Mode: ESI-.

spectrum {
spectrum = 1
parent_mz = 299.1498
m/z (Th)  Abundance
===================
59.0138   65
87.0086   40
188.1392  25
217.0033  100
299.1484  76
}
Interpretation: Ion formula C15H23O6-; adduct and structure open. Another ion of the same compound would help confirm this. The spectrum may be mixed. RT = 2.9 min Energy setting: 30.

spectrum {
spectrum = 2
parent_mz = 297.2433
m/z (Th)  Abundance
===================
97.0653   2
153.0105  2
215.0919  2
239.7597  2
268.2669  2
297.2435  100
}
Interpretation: Tentative composition C18H33O3-. RT = 2.9 min Energy setting: 30.

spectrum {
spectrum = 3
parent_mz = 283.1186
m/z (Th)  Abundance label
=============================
59.0138   82        C2H3O2-
83.0501   100       C5H7O-
99.0446   52        C5H7O2-
124.9684  46
248.7916  38
278.9115  39
}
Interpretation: Tentative composition C14H19O6-. The spectrum may be mixed. RT = 2.9 min Energy setting: 30.

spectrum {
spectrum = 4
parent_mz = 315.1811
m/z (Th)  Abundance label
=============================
59.0137   100       C2H3O2-
64.9979   18
86.9738   14
87.0089   28        C3H3O3-
153.9980  16
157.0512  14        C7H9O4-
297.2450  18
315.1836  25        precursor
}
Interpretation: Tentative composition C16H27O6-. The spectrum may be mixed. RT = 2.9 min Energy setting: 30.

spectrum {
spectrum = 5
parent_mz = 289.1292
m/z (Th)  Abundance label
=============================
55.0751   22
57.0346   19        C3H5O-
59.0138   100       C2H3O2-
70.0085   17
87.0088   29        C3H3O3-
87.1248   17
97.0657   20        C6H9O-
143.0742  17
289.1304  23        precursor
}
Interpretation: Tentative composition C13H21O7-. RT = 2.9 min Energy setting: 30.

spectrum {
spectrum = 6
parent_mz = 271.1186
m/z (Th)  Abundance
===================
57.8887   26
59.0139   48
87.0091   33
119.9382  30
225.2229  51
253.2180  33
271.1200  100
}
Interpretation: Tentative composition C13H19O6-. A better scan would help confirm this. The spectrum may be mixed. RT = 2.9 min Energy setting: 30.

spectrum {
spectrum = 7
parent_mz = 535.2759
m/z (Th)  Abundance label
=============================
59.0140   23        C2H3O2-
242.2302  13
281.2495  100       C18H33O2-
289.9537  14
}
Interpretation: Tentative composition C25H43O12-. Another ion of the same compound would help confirm this. RT = 2.9 min Energy setting: 30.

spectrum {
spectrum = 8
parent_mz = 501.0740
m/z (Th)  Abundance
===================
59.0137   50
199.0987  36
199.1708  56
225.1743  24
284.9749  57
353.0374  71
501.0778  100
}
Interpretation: Likely metal adduct ion. The spectrum may be mixed. RT = 2.9 min Energy setting: 30.

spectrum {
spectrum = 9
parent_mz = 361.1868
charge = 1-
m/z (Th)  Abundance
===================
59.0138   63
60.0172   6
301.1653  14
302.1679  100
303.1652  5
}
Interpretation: Tentative composition C17H29O8-. Another ion of the same compound would help confirm this. Some main peaks are unassigned, so the spectrum may be mixed. RT = 2.9 min Energy setting: 30.

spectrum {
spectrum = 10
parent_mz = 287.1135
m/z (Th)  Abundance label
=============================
59.0138   100       C2H3O2-
71.0070   10
87.0087   13        C3H3O3-
196.0281  11
287.1142  27        precursor
}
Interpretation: Tentative composition C13H19O7-. The spectrum may be mixed. RT = 2.9 min Energy setting: 30.

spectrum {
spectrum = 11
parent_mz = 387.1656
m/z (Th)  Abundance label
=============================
59.0138   100       C2H3O2-
97.0661   21        C6H9O-
99.0455   23        C5H7O2-
104.9591  21
141.0170  30
143.0717  32        C7H11O3-
303.9922  23
}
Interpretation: Tentative composition C18H27O9-. The spectrum may be mixed. RT = 2.9 min Energy setting: 30.

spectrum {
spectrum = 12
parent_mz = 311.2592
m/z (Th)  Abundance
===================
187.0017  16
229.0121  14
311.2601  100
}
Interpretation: Tentative composition C19H35O3-. A better scan would help confirm this. The spectrum may be mixed. RT = 2.9 min Energy setting: 30.

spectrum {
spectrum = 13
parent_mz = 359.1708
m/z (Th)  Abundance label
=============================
59.0138   100       C2H3O2-
67.0978   14
87.0087   28        C3H3O3-
257.3091  15
}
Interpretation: Tentative composition C17H27O8-. RT = 2.9 min Energy setting: 30.

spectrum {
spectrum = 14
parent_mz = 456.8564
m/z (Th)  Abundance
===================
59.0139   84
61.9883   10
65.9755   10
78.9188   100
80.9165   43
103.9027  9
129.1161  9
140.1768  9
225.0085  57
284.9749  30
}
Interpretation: Likely inorganic or metal-containing ion. The spectrum may be mixed. RT = 2.9 min Energy setting: 30.

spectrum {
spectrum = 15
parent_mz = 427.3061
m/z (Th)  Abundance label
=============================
59.0139   100       C2H3O2-
196.8196  39
248.0595  37
}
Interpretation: Tentative composition C24H43O6-. The spectrum may be mixed. RT = 2.9 min Energy setting: 30.

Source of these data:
Organism: Caenorhabditis elegans
Acquired on: Thermo Orbitrap ID-X Tribrid
Medium: NGM plates with OP50, 51 mM NaCl
Time: day 1 adult
Genotype: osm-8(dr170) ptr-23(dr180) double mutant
Material: whole worms (day 1 adults)
Method: negative mode lipidomics, C18
This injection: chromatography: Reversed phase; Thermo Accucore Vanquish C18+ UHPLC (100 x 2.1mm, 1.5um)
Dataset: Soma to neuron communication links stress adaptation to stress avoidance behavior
